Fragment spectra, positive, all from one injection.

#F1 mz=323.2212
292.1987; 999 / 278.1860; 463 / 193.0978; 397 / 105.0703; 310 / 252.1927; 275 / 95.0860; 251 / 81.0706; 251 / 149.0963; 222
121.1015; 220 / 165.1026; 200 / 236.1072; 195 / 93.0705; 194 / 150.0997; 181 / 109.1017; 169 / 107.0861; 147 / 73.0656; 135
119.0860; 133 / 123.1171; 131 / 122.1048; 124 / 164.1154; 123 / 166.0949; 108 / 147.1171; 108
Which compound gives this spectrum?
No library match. No confident formula. Low-mass fragments fit 149.0963 C10H13O+, 147.1171 C11H15+, 123.1171 C9H15+, 121.1015 C9H13+, 119.0860 C9H11+, 109.1017 C8H13+, 107.0861 C8H11+, 105.0703 C8H9+, 95.0860 C7H11+, 93.0705 C7H9+, 81.0706 C6H9+. RT 12.0 min.

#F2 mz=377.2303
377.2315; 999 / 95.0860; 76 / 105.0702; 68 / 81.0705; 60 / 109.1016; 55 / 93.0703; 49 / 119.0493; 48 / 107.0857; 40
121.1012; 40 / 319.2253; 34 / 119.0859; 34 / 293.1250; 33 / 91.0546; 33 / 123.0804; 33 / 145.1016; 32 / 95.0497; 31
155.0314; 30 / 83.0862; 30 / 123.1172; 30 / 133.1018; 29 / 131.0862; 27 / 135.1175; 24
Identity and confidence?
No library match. No confident formula. Low-mass fragments fit 145.1016 C11H13+, 135.1175 C10H15+, 133.1018 C10H13+, 131.0862 C10H11+, 123.1172 C9H15+, 123.0804 C8H11O+, 121.1012 C9H13+, 119.0859 C9H11+, 109.1016 C8H13+, 107.0857 C8H11+, 105.0702 C8H9+, 95.0860 C7H11+, 95.0497 C6H7O+, 93.0703 C7H9+, 91.0546 C7H7+, 83.0862 C6H11+, 81.0705 C6H9+. RT 12.0 min.

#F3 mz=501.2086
501.2110; 999 <precursor> / 281.1725; 476 <C14H26NaO4+> / 109.1016; 201 <C8H13+> / 105.0703; 131 <C8H9+> / 441.1814; 131 / 182.0813; 125 / 243.0268; 122 <C11H8NaO5+> / 133.1016; 113 <C10H13+>
367.1666; 100 / 151.1119; 84 <C10H15O+> / 81.0706; 83 <C6H9+> / 107.0861; 79 <C8H11+> / 123.1172; 63 <C9H15+> / 91.0548; 62 <C7H7+> / 113.0966; 60 <C7H13O+> / 127.1124; 59 <C8H15O+>
95.0860; 59 <C7H11+> / 93.0705; 54 <C7H9+> / 115.0396; 52 <C5H7O3+> / 83.0498; 36 <C5H7O+> / 183.1386; 35 <C11H19O2+> / 95.0497; 35 <C6H7O+>
Which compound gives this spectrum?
C25H34NaO9+; most likely C25H34O9 as [M+Na]+. No structure assigned. This scan alone may not settle the call. Confidence 0.85. RT 12.1 min.

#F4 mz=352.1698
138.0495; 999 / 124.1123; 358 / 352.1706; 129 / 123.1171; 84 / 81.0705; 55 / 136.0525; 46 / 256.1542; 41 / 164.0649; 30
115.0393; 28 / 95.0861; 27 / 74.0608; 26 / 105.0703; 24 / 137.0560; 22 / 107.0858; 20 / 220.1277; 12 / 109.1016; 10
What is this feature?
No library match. No confident formula. Low-mass fragments fit 124.1123 C8H14N+, 123.1171 C9H15+, 81.0705 C6H9+. RT 12.1 min.

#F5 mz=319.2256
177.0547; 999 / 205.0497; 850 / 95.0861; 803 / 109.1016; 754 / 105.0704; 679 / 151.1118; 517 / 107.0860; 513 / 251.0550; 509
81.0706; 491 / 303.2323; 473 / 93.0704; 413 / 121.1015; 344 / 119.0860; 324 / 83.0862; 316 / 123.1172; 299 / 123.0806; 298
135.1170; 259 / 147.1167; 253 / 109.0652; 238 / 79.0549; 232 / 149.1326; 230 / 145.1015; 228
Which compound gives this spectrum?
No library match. No confident formula. Low-mass fragments fit 151.1118 C10H15O+, 149.1326 C11H17+, 145.1015 C11H13+, 135.1170 C10H15+, 123.1172 C9H15+, 123.0806 C8H11O+, 121.1015 C9H13+, 119.0860 C9H11+, 109.1016 C8H13+, 109.0652 C7H9O+, 107.0860 C8H11+, 105.0704 C8H9+, 95.0861 C7H11+, 93.0704 C7H9+, 83.0862 C6H11+, 81.0706 C6H9+, 79.0549 C6H7+. RT 12.1 min.

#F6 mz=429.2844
109.1016; 999 <C8H13+> / 133.1013; 569 <C10H13+> / 151.1118; 526 <C10H15O+> / 127.1119; 336 <C8H15O+> / 81.0705; 279 <C6H9+> / 107.0859; 224 <C8H11+> / 123.1171; 222 <C9H15+> / 105.0703; 208 <C8H9+>
183.1381; 172 <C11H19O2+> / 91.0548; 126 <C7H7+> / 93.0705; 106 <C7H9+> / 169.1224; 86 <C10H17O2+> / 83.0498; 81 <C5H7O+> / 79.0548; 62 <C6H7+> / 187.1329; 51 <C10H19O3+> / 95.0497; 50 <C6H7O+>
109.0651; 49 <C7H9O+> / 364.1412; 47 / 95.0861; 45 <C7H11+> / 85.0654; 42 <C5H9O+> / 140.1432; 32 / 201.1480; 27
Identity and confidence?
C23H41O7+; most likely C23H40O7 as [M+H]+. No structure assigned. Confidence 0.83. RT 12.1 min.
Structure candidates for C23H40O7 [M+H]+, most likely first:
- CCCCCC(CC(O)CC(=O)OC(CC=CC(=O)OC)CCCCC)OC(C)=O (in silico) (6%)
- CCCCCC1CC(OC)CC(=O)OC(CCCCC)CC(OC(C)=O)CC(=O)O1 (in silico) (4%)
- none of these (90%)

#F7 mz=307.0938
81.0705; 999 <C6H9+> / 95.0860; 902 <C7H11+> / 163.0754; 807 <C10H11O2+> / 275.2007; 769 / 307.0960; 752 <precursor> / 107.0859; 725 <C8H11+> / 109.1016; 655 / 93.0705; 616 <C7H9+>
121.1014; 535 <C9H13+> / 105.0340; 486 <C7H5O+> / 95.0497; 483 <C6H7O+> / 79.0549; 427 <C6H7+> / 119.0858; 418 <C9H11+> / 123.1171; 406 / 91.0548; 405 <C7H7+> / 105.0704; 396 <C8H9+>
83.0862; 391 <C6H11+> / 133.1013; 373 <C10H13+> / 145.1012; 332 <C11H13+> / 249.1827; 310 / 233.0807; 297 <C13H13O4+> / 135.1169; 292
Annotation?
Best ion formula, uncertain: C17H16NaO4+. Confidence 0.88. RT 12.2 min.
Structure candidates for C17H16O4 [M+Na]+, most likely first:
- CC(COC(=O)c1ccccc1)OC(=O)c1ccccc1 (9%)
- (7-methyl-3,4-dihydro-2H-1,5-benzodioxepin-3-yl) benzoate, Cc1ccc2c(c1)OCC(OC(=O)c1ccccc1)CO2 (6%)
- none of these (85%)

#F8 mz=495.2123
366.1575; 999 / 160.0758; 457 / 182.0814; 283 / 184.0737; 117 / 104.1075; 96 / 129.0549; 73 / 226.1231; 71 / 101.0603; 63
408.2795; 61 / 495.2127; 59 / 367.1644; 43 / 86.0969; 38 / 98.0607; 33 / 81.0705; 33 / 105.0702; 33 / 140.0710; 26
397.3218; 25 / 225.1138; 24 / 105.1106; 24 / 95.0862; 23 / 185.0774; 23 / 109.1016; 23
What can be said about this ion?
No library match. Tentative formulas, best first: C27H31N2O7+ (88% of fragment height). Under C27H31N2O7+: fragments: 226.1231 C15H16NO+, 182.0814 C9H12NO3+, 160.0758 C10H10NO+, 129.0549 C6H9O3+, 104.1075 C5H14NO+, 101.0603 C5H9O2+. RT 12.2 min.

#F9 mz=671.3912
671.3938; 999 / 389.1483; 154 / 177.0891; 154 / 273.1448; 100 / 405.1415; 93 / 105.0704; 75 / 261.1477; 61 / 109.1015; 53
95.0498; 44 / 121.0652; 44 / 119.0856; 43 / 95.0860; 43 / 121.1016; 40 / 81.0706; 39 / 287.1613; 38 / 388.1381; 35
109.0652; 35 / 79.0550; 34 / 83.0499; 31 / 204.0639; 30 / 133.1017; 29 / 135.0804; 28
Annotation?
Best ion formula, uncertain: C35H60O10P+. Another ion of the same compound would help confirm this. RT 12.2 min.

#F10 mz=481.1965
366.1575; 999 <C21H22N2O4+•> / 160.0758; 472 <C10H10NO+> / 182.0814; 452 <C9H12NO3+> / 367.1649; 216 / 72.0815; 88 <C4H10N+> / 105.0705; 88 <C8H9+> / 226.1225; 88 <C15H16NO+> / 349.2347; 79
140.0710; 72 <C7H10NO2+> / 349.1559; 68 <C21H21N2O3+> / 352.1425; 68 / 481.1913; 67 / 95.0860; 63 <C7H11+> / 98.0606; 57 <C5H8NO+> / 389.1501; 55 <C23H21N2O4+> / 463.1854; 55
93.0705; 52 <C7H9+> / 81.0706; 52 <C6H9+> / 333.1598; 44 <C21H21N2O2+> / 109.1017; 40 / 119.0858; 39 / 184.0752; 39
Best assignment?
Best ion formula, uncertain: C26H29N2O7+. Confidence 0.70. RT 12.2 min.

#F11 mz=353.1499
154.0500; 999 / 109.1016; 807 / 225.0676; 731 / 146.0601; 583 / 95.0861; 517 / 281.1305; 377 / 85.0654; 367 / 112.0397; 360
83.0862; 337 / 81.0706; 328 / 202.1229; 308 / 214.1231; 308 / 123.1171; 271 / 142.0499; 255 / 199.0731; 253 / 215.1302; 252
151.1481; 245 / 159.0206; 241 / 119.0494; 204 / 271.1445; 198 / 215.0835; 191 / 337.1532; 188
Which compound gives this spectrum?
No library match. No confident formula. Low-mass fragments fit 154.0500 C7H8NO3+, 151.1481 C11H19+, 146.0601 C9H8NO+, 142.0499 C6H8NO3+, 123.1171 C9H15+, 112.0397 C5H6NO2+, 109.1016 C8H13+, 95.0861 C7H11+, 85.0654 C5H9O+, 83.0862 C6H11+, 81.0706 C6H9+. RT 12.2 min.

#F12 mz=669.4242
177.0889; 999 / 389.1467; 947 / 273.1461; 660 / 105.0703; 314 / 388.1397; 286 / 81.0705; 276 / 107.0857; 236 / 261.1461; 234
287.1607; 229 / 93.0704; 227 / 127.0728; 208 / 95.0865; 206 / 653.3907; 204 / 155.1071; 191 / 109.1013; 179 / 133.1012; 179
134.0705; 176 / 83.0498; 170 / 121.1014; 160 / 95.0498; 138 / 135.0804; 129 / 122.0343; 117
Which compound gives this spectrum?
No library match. No confident formula. Low-mass fragments fit 155.1071 C9H15O2+, 135.0804 C9H11O+, 133.1012 C10H13+, 121.1014 C9H13+, 109.1013 C8H13+, 107.0857 C8H11+, 105.0703 C8H9+, 95.0498 C6H7O+, 93.0704 C7H9+, 83.0498 C5H7O+, 81.0705 C6H9+. RT 12.2 min.

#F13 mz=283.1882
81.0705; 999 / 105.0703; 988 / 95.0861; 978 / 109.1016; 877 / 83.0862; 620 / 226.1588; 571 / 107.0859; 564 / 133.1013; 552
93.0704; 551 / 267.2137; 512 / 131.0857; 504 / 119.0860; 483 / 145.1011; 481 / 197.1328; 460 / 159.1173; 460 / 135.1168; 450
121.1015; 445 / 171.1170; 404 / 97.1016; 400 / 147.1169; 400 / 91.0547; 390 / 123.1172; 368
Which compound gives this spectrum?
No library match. No confident formula. Low-mass fragments fit 97.1016 C7H13+, 83.0862 C6H11+, 81.0705 C6H9+. RT 12.2 min.

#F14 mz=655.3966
655.3969; 999 <precursor> / 177.0887; 580 <C9H14NaO2+> / 273.1461; 517 <C15H22NaO3+> / 382.2116; 255 <C22H31NaO4+•> / 353.2089; 154 <C21H30NaO3+> / 134.0703; 146 / 339.1932; 139 <C20H28NaO3+> / 261.1460; 136 <C14H22NaO3+>
389.1473; 116 / 302.1494; 109 <C16H23NaO4+•> / 274.1541; 105 <C15H23NaO3+•> / 287.1625; 79 <C16H24NaO3+> / 419.2562; 73 <C26H36NaO3+> / 122.0341; 70 / 109.0264; 42 <C4H6NaO2+> / 448.2602; 42
287.1266; 41 <C15H20NaO4+> / 192.1123; 41 / 259.1303; 40 <C14H20NaO3+> / 383.2198; 37 <C22H32NaO4+> / 365.2089; 33 <C22H30NaO3+> / 207.0991; 32 <C10H16NaO3+>
Annotation?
C40H56NaO6+; most likely C40H56O6 as [M+Na]+. No structure assigned. Confidence 0.89. RT 12.3 min.

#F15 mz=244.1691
244.1697; 999 <precursor> / 226.1590; 752 <C16H20N+> / 174.0915; 738 <C11H12NO+> / 221.0704; 395 / 203.1067; 376 / 170.0966; 266 <C12H12N+> / 169.0888; 254 <C12H11N+•> / 168.0809; 220
144.0808; 216 <C10H10N+> / 156.0809; 197 <C11H10N+> / 132.0810; 188 <C9H10N+> / 130.0653; 178 <C9H8N+> / 184.1121; 160 <C13H14N+> / 182.0967; 135 <C13H12N+> / 216.0185; 130 / 228.0179; 121
230.0756; 115 / 214.1230; 112 <C14H16NO+> / 226.1249; 102 / 161.0960; 96 <C11H13O+> / 183.1040; 78 <C13H13N+•> / 184.0751; 67
Identity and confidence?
C16H22NO+; most likely C16H21NO as [M+H]+. No structure assigned. Confidence 0.81. RT 12.3 min.

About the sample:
Organism listed for the study: Streptomyces
MS platform: Q Exactive
This injection: extract: methanol
Dataset: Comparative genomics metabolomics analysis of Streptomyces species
